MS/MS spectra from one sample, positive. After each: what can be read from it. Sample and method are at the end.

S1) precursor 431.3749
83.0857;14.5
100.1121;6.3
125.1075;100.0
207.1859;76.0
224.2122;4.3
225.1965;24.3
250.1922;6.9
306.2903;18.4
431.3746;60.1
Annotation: Small ions: 125.1075 C7H13N2+, 100.1121 C6H14N+, 83.0857 C6H11+. Formula: undetermined. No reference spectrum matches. Retention time: 9.8 min.

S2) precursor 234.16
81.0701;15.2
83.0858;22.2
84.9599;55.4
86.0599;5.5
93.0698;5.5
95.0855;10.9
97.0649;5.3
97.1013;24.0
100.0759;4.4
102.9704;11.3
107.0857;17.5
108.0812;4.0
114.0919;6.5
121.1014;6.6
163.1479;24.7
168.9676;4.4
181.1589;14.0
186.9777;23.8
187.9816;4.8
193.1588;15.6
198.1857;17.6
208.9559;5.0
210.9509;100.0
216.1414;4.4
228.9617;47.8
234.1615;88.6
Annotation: Small ions: 163.1479 C12H19+, 121.1014 C9H13+, 114.0919 C6H12NO+, 107.0857 C8H11+, 97.1013 C7H13+, 97.0649 C6H9O+, 95.0855 C7H11+, 93.0698 C7H9+, 86.0599 C4H8NO+, 83.0858 C6H11+, 81.0701 C6H9+. Formula: undetermined. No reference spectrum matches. Retention time: 9.8 min.

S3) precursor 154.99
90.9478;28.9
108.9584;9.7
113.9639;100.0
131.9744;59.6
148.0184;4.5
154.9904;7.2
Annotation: Reads as iron adduct ion (FeC4H7N2O+). Retention time: 9.8 min.

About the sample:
Study organism: Pseudonitzschia
Mass spectrometer: Q-Exactive
This injection: extract: unfiltered; setting: coastal seawater site; material: coastal seawater dissolved organic matter
Project: Pseudonitzschia Metabolomes
Tags: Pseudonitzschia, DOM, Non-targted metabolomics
